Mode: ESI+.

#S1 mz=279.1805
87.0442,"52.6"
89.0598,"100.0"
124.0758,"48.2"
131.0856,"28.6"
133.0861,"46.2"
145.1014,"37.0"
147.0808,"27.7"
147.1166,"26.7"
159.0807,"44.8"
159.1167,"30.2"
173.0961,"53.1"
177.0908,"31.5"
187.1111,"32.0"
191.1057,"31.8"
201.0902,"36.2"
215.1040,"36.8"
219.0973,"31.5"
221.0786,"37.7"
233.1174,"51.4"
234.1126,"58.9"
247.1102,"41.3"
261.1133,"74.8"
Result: Best ion formula, uncertain: C13H27O6+. This ion alone may not settle the call. Elutes at 4.6 min.

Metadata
Source given for the study: environmental samples
Acquired on: Q Exactive
Setting: dark incubation experiment
Extract: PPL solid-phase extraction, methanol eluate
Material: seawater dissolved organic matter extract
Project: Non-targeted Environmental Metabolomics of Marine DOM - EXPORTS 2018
